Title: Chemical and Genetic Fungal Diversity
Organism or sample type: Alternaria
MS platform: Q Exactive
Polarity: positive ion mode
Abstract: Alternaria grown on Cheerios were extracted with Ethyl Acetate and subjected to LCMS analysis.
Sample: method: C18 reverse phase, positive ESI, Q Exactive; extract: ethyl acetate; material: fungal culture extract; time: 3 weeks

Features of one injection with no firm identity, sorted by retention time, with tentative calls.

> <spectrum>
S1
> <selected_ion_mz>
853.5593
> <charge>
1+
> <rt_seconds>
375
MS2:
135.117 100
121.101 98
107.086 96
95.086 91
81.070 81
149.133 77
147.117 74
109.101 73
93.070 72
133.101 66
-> Ion formula probably C54H77O8+. This ion alone may not settle the call.
Peaks: 149.133 C11H17+; 147.117 C11H15+; 135.117 C10H15+; 133.101 C10H13+; 121.101 C9H13+; 109.101 C8H13+; 107.086 C8H11+; 95.086 C7H11+; 93.070 C7H9+; 81.070 C6H9+

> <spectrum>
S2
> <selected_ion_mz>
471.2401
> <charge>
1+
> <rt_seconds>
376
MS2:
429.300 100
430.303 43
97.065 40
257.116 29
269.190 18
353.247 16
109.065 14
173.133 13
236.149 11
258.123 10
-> Fragments with one fitting formula: 173.133 C13H17+, 109.065 C7H9O+, 97.065 C6H9O+.

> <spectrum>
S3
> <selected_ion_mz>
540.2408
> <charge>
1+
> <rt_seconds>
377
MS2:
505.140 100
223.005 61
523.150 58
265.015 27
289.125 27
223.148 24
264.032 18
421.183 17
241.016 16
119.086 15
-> Fragments with one fitting formula: 119.086 C9H11+.

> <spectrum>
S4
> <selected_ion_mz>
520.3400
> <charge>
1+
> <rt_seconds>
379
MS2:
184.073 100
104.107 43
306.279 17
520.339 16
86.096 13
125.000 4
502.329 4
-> Ion C26H51NO7P+, likely [M+H]+ of C26H50NO7P; structure open. Class: Glycerophospholipids.
Peaks: 520.339 C26H51NO7P+ precursor; 502.329 C26H49NO6P+; 306.279 C20H36NO+; 184.073 C5H15NO4P+; 125.000 C2H6O4P+; 104.107 C5H14NO+; 86.096 C5H12N+

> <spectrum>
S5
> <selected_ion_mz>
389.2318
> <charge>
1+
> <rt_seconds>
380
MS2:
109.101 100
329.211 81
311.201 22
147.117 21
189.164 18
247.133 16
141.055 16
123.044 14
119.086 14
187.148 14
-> Ion C23H33O5+, likely [M+H]+ of C23H32O5; structure open. Class: Prenol lipids.
Candidates for C23H32O5 [M+H]+, with the chance of each: Tricycloalternarene b, CC(=O)OCC(C)=CCCC(C)C1=CCC2(C)OC3=C(CC12)C(=O)C(O)CC3: 0.11; CC(=O)OC(C)(C)C=CCC(C)C1=CCC2(C)OC3=C(CC12)C(=O)C(O)CC3 (in silico): 0.04; CC(=O)OCC(C)=CCCC(C)C1=CCC2(C)OC3=C(CC12)C(=O)CCC3O (in silico): 0.04; not listed: 0.81
Peaks: 329.211 C21H29O3+; 311.201 C21H27O2+; 247.133 C15H19O3+; 189.164 C14H21+; 187.148 C14H19+; 147.117 C11H15+; 141.055 C7H9O3+; 123.044 C7H7O2+; 119.086 C9H11+; 109.101 C8H13+

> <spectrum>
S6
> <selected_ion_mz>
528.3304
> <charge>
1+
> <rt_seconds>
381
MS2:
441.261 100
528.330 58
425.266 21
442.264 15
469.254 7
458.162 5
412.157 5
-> Ion formula probably C31H46NO6+. A better scan would help confirm this.

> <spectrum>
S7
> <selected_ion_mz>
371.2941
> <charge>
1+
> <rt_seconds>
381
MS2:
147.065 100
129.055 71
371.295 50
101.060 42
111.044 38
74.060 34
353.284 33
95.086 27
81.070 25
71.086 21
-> Ion formula C25H39O2+; adduct and structure open.
Peaks: 371.295 C25H39O2+ precursor; 353.284 C25H37O+; 111.044 C6H7O2+; 101.060 C5H9O2+; 95.086 C7H11+; 81.070 C6H9+; 71.086 C5H11+

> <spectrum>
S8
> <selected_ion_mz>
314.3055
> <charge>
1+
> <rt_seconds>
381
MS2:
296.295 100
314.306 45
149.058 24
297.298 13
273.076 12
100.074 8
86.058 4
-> Ion C19H40NO2+, likely [M+H]+ of C19H39NO2; structure open. A better scan would help confirm this.
Candidates for C19H39NO2 [M+H]+, with the chance of each: 2-(methylamino)octadec-4-ene-1,3-diol, CCCCCCCCCCCCCC=CC(O)C(CO)NC: 0.23; not listed: 0.77
Peaks: 314.306 C19H40NO2+ precursor; 296.295 C19H38NO+

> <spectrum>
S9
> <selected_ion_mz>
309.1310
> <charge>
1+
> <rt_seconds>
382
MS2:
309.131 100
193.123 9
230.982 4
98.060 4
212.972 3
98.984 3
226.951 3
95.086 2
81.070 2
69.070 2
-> Ion formula probably C14H22NaO6+.
Peaks: 309.131 C14H22NaO6+ precursor; 193.123 C12H17O2+; 95.086 C7H11+; 81.070 C6H9+; 69.070 C5H9+

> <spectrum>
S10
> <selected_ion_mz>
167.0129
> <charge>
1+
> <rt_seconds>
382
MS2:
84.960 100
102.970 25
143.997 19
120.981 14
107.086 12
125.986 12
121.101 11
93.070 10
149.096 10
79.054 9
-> Likely inorganic or metal-containing ion.

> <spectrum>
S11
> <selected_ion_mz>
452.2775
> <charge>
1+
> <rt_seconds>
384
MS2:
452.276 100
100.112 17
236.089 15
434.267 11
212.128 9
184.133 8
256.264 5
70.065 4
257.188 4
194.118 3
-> Likely Antibiotic PF 1052, CCC(C)C1C(=O)C(=C(O)C2C3C(C)CC(C)CC3C=CC2C2(C)OC2C)C(=O)N1C or a close isomer (C26H39NO4, [M+Na]+).
Candidates for C26H39NO4 [M+Na]+, with the chance of each: Antibiotic PF 1052, CCC(C)C1C(=O)C(=C(O)C2C3C(C)CC(C)CC3C=CC2C2(C)OC2C)C(=O)N1C: 0.30; CC(C)CC1C(=O)C(=C(O)C2C3C(C)CC(C)CC3C=CC2C2(C)OC2C)C(=O)N1C: 0.04; Myceliothermophin F, CC=C(C)C1C(C)=CC2(C)CC(C)(O)CCC2C1C(=O)C1=CC(O)(CC(C)C)NC1=O: 0.03; not listed: 0.63
Peaks: 452.276 C26H39NNaO4+ precursor; 434.267 C26H37NNaO3+; 257.188 C16H26NaO+; 256.264 C16H34NO+; 236.089 C10H15NNaO4+; 212.128 C11H18NO3+; 194.118 C11H16NO2+; 184.133 C10H18NO2+; 100.112 C6H14N+; 70.065 C4H8N+

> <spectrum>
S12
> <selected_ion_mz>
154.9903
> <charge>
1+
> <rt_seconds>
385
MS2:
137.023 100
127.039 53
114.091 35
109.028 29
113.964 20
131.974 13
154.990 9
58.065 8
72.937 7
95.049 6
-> Reads as iron adduct ion (FeC4H7N2O+). A better scan would help confirm this.

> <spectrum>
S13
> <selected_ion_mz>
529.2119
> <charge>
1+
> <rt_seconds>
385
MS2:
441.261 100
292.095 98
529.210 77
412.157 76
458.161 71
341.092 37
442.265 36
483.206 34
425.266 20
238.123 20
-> Ion formula probably C32H30N2NaO4+. A better scan would help confirm this.
Peaks: 529.210 C32H30N2NaO4+ precursor; 483.206 C31H28N2NaO2+; 412.157 C29H20N2O+•; 341.092 C21H13N2O3+; 292.095 C16H15NNaO3+; 238.123 C16H16NO+

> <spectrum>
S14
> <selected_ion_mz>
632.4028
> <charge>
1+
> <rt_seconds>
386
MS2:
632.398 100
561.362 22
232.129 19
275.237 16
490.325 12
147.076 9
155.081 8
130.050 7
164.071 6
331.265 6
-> Ion C31H55N5NaO7+, likely [M+Na]+ of C31H55N5O7; structure open.
Peaks: 632.398 C31H55N5NaO7+ precursor; 561.362 C28H50N4NaO6+; 275.237 C19H31O+; 232.129 C9H18N3O4+; 164.071 C9H10NO2+; 155.081 C7H11N2O2+; 147.076 C5H11N2O3+; 130.050 C5H8NO3+

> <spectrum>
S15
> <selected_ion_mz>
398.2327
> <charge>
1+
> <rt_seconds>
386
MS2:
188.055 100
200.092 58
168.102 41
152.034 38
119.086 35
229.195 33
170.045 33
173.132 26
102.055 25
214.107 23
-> Ion formula probably C24H32NO4+.
Candidates for C24H31NO4 [M+H]+, with the chance of each: CC=CC=CC1C=CC2CC(C)C=CC2C1(C)C(O)=C1C(=O)NC(C(C)O)C1=O (in silico): 0.12; Altercrasin E, CC=CC1C=C2C=CC3CC(C)CCC3C2(C)C(=O)C12C(=O)NC(C(C)O)C2=O: 0.04; not listed: 0.84
Peaks: 229.195 C17H25+; 214.107 C10H16NO4+; 200.092 C9H14NO4+; 173.132 C13H17+; 170.045 C7H8NO4+; 168.102 C9H14NO2+; 152.034 C7H6NO3+; 119.086 C9H11+; 102.055 C4H8NO2+
